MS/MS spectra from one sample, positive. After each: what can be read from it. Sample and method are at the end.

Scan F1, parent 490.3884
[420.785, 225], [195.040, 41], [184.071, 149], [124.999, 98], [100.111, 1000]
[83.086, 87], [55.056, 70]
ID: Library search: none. No formula scored well. Small ions: 100.111 C6H14N+, 83.086 C6H11+. RT = 3.8 min

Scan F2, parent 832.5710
[832.568, 1000] [C44H83NO11P+ (precursor)], [814.557, 137] [C44H81NO10P+ loss of H2O], [796.547, 24] [C44H79NO9P+ loss of 2 H2O], [796.508, 7], [691.511, 11] [C41H72O6P+ loss of C3H11NO5]
[655.498, 6], [496.338, 6], [478.328, 115] [C24H49NO6P+], [341.308, 5], [184.073, 110] [C5H15NO4P+]
ID: C44H83NO11P+; most likely C44H82NO11P as [M+H]+. No structure assigned. Likely class: Glycerophospholipids. RT = 3.8 min.
Structure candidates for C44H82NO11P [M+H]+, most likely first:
  p-isopgf2-pc, CCCCCCCCCCCCCCCC(=O)OCC(COP(=O)([O-])OCC[N+](C)(C)C)OC(=O)CCCC=CCC1C(O)CC(O)C1C=CC(O)CCCCC (12%)
  CCCCCCCCCCCCCCCC(=O)OC(COC(=O)CCCCCCC1C(O)CC(=O)C1C=CC(O)CCCCC)COP(=O)([O-])OCC[N+](C)(C)C (4%)
  other (84%)

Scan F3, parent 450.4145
[450.416, 278] [C25H56NO5+ (precursor)], [433.389, 393] [C25H53O5+ loss of NH3], [347.317, 1000] [C20H43O4+ loss of C5H13NO], [341.058, 123], [266.996, 30]
[256.180, 39], [256.004, 78], [195.033, 89], [184.070, 37], [151.094, 188]
[133.081, 85], [113.136, 45], [89.060, 101], [59.061, 205]
ID: Tentative composition C25H56NO5+. RT = 3.9 min

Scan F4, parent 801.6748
[801.676, 80] [C54H89O4+ (precursor)], [783.597, 23], [783.538, 339], [765.525, 92], [743.498, 57]
[660.506, 123], [642.520, 43], [642.500, 44], [642.471, 28], [624.482, 21]
[401.342, 1000] [C27H45O2+], [401.190, 36], [185.076, 54], [184.072, 225] [C9H12O4+•]
ID: Tentative composition C54H89O4+. Another ion of the same compound would help confirm this. RT = 3.9 min

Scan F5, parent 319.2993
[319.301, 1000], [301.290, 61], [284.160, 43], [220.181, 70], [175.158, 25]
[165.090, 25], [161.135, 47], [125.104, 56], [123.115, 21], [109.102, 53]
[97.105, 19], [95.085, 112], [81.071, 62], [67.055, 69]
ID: Tentative composition C22H39O+. RT = 3.9 min

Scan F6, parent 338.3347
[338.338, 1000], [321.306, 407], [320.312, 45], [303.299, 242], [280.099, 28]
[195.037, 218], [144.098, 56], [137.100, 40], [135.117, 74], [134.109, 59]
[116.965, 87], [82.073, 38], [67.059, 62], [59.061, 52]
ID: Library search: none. No formula scored well. Losses from the precursor: H2O + NH3 to 303.299. Small ions: 135.117 C10H15+, 59.061 C2H7N2+. RT = 3.9 min

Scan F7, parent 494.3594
[494.361, 1000] [C25H53NO6P+ (precursor)], [492.829, 7], [492.801, 7], [477.386, 7], [477.301, 10]
[476.351, 108] [C25H51NO5P+ loss of H2O], [451.309, 15], [434.299, 54], [420.327, 43] [C22H47NO4P+ loss of C3H6O2], [374.277, 53]
[340.355, 145], [322.349, 286] [C22H44N+ loss of C3H9O6P], [321.319, 12], [184.075, 17]
ID: Probably LPE O-20:1, C25H52NO6P, as [M+H]+. RT = 3.9 min

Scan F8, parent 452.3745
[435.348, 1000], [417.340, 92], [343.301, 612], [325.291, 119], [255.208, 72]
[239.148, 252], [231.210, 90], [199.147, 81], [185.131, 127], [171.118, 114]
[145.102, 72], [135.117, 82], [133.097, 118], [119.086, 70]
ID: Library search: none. Formula candidates: C27H50NO4+ (score 0.86, explains 61%). If C27H50NO4+: assigned ions: 435.348 C27H47O4+, 417.340 C27H45O3+, 343.301 C24H39O+, 325.291 C24H37+, 199.147 C15H19+, 171.118 C13H15+, 145.102 C11H13+, 135.117 C10H15+, 119.086 C9H11+. Losses from the precursor: NH3 to 435.348. RT = 4.0 min

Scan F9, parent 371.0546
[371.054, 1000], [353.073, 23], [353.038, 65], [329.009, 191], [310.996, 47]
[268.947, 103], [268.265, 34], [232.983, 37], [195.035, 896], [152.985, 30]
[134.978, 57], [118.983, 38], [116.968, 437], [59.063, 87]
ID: Reads as metal adduct ion. RT = 4.0 min

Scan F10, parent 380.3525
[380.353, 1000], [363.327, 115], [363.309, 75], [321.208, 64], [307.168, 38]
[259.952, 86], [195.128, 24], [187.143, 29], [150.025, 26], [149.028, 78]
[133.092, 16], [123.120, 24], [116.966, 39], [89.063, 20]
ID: Tentative composition C24H46NO2+. RT = 4.1 min

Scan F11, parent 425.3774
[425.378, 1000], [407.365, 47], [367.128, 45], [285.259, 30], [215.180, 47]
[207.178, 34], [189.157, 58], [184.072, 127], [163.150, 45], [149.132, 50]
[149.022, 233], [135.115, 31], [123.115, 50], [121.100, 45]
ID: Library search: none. No formula scored well. Small ions: 163.150 C12H19+. RT = 4.1 min

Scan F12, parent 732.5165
[730.152, 32], [714.511, 767] [C39H73NO8P+ loss of H2O], [714.446, 29], [591.497, 63] [C37H67O5+ loss of C2H8NO4P], [591.467, 27]
[573.486, 757] [C37H65O4+ loss of C2H10NO5P], [397.297, 49] [C23H41O5+], [391.282, 81], [342.110, 46] [C15H21NO6P+], [342.097, 30]
[341.310, 33], [341.102, 30], [184.073, 1000] [C5H15NO4P+], [149.022, 37]
ID: Tentative composition C39H75NO9P+. RT = 4.1 min

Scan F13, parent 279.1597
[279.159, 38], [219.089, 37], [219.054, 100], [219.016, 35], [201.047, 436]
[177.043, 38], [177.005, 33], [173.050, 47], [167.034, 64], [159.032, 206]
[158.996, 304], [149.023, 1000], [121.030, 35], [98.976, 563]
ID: Tentative composition C16H23O4+. May be an in-source fragment. RT = 4.1 min

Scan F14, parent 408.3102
[391.284, 177] [C24H39O4+ loss of NH3], [279.160, 146] [C16H23O4+ loss of C8H19N], [261.149, 62], [167.034, 254] [C8H7O4+], [149.024, 1000] [C8H5O3+]
[121.029, 36], [113.133, 55] [C8H17+], [71.088, 80], [57.072, 52]
ID: C24H42NO4+; most likely C24H38O4 as [M+NH4]+. No structure assigned. RT = 4.1 min.
Structure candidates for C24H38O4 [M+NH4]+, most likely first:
  Bis(2-ethylhexyl) terephthalate, CCCCC(CC)COC(=O)c1ccc(C(=O)OCC(CC)CCCC)cc1 (30%)
  bis(2-ethylhexyl) benzene-1,3-dicarboxylate, CCCCC(CC)COC(=O)c1cccc(C(=O)OCC(CC)CCCC)c1 (9%)
  dioctyl benzene-1,4-dicarboxylate, CCCCCCCCOC(=O)c1ccc(C(=O)OCCCCCCCC)cc1 (6%)
  bis(6-methylheptyl) benzene-1,3-dicarboxylate, CC(C)CCCCCOC(=O)c1cccc(C(=O)OCCCCCC(C)C)c1 (4%)
  dioctyl benzene-1,3-dicarboxylate, CCCCCCCCOC(=O)c1cccc(C(=O)OCCCCCCCC)c1 (4%)
  other (47%)

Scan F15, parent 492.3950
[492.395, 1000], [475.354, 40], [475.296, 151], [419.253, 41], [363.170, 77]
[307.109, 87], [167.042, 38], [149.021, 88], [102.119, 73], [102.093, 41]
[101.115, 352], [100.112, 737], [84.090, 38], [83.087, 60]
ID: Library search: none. No formula scored well. Small ions: 100.112 C6H14N+, 83.087 C6H11+. RT = 4.1 min

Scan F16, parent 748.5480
[748.548, 1000] [C40H79NO9P+ (precursor)], [746.154, 7], [730.538, 220] [C40H77NO8P+ loss of H2O], [607.474, 7], [589.479, 6]
[358.368, 19] [C22H48NO2+], [341.095, 5], [184.074, 249] [C5H15NO4P+], [125.001, 5]
ID: Tentative composition C40H79NO9P+. A better scan would help confirm this. RT = 4.2 min

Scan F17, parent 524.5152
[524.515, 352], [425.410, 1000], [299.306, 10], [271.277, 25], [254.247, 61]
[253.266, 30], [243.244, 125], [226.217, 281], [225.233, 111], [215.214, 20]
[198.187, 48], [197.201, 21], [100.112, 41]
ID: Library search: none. Formula candidates: C32H66N3O2+ (score 0.36, explains 100%). RT = 4.3 min

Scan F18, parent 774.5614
[774.564, 1000] [C42H81NO9P+ (precursor)], [772.088, 8], [756.553, 488] [C42H79NO8P+ loss of H2O], [738.506, 7], [633.502, 19]
[615.500, 53] [C39H67O5+ loss of C3H14NO4P], [185.078, 6], [184.074, 258] [C5H15NO4P+]
ID: Probably PC 34:2;O, C42H80NO9P, as [M+H]+. RT = 4.3 min

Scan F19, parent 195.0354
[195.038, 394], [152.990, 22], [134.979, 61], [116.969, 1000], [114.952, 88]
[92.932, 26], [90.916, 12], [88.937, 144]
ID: Reads as inorganic or metal-containing ion. RT = 4.4 min

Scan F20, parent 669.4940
[669.495, 1000] [C35H71N2NaO6P+ (precursor)], [633.502, 8], [616.492, 19], [610.419, 297] [C32H62NNaO6P+ loss of C3H9N], [486.426, 193]
[475.348, 13], [475.229, 13], [277.189, 8], [195.037, 14], [146.977, 7]
[86.099, 6], [59.063, 13]
ID: C35H71N2NaO6P+; most likely C35H71N2O6P as [M+Na]+. No structure assigned. RT = 4.4 min

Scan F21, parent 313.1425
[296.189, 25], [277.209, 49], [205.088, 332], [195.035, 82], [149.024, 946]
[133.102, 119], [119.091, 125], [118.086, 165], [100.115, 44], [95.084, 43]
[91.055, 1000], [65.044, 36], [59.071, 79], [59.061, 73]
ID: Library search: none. No formula scored well. Small ions: 133.102 C10H13+, 118.086 C5H12NO2+, 91.055 C7H7+, 59.061 C2H7N2+. RT = 4.5 min

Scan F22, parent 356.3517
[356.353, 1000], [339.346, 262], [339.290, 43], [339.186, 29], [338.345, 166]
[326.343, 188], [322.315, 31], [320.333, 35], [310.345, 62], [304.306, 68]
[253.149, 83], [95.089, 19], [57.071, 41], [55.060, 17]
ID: The ion is C22H46NO2+. RT = 4.5 min

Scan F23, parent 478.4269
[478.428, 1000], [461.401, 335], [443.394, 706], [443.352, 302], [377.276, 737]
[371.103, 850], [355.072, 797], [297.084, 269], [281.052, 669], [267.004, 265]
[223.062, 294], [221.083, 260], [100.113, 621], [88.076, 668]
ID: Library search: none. No formula scored well. Losses from the precursor: NH3 to 461.401. Small ions: 100.113 C6H14N+, 88.076 C4H10NO+. RT = 4.5 min

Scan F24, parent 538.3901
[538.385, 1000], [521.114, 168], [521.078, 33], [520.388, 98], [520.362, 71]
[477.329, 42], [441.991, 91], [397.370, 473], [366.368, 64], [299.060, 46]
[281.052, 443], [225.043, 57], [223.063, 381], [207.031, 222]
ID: The ion is C27H57NO7P+. RT = 4.5 min

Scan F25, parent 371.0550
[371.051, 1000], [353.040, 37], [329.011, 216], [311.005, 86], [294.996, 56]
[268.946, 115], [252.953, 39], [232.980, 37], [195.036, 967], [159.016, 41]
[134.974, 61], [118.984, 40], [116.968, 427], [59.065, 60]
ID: Reads as metal adduct ion. RT = 4.5 min

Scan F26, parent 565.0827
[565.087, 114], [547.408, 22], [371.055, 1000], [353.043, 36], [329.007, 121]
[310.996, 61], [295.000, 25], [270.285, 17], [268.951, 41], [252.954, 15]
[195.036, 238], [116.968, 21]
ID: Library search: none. Formula candidates: C16H27N2O16P2+ (score 0.08, explains 87%). RT = 4.5 min

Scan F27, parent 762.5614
[762.564, 1000] [C41H81NO9P+ (precursor)], [745.505, 47], [744.550, 273], [621.488, 77] [C34H70O7P+ loss of C7H11NO2], [603.489, 66] [C38H68O3P+ loss of C3H13NO6]
[577.524, 15], [425.410, 29], [425.335, 23], [360.323, 59], [339.288, 12]
[337.273, 54] [C21H37O3+], [311.259, 75] [C19H35O3+], [185.078, 14], [184.072, 170] [C9H12O4+•]
ID: Tentative composition C41H81NO9P+. A better scan would help confirm this. RT = 4.5 min

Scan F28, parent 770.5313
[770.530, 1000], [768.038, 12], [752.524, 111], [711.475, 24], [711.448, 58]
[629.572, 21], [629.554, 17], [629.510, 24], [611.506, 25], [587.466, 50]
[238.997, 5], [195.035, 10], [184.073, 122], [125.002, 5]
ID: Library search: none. No formula scored well. Losses from the precursor: H2O to 752.524, C2H8NO4P to 629.510. RT = 4.5 min

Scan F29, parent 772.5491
[772.549, 1000] [C42H79NO9P+ (precursor)], [770.070, 8], [754.538, 194] [C42H77NO8P+ loss of H2O], [631.491, 22] [C39H68O4P+ loss of C3H11NO5], [613.483, 24]
[589.477, 6], [313.276, 6], [184.073, 180] [C5H15NO4P+]
ID: A weak lead: PC 34:3;O, C42H78NO9P, [M+H]+. Another ion of the same compound would help confirm this. RT = 4.5 min

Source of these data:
Species: Homo sapiens
Method: positive mode QTOF
Material: cultured liver cells
Strain: Huh-7
Study: Metabolomics Workbench ST000665 - GNPS - Nonalcoholic fatty liver disease (NAFLD) Studies
Accession: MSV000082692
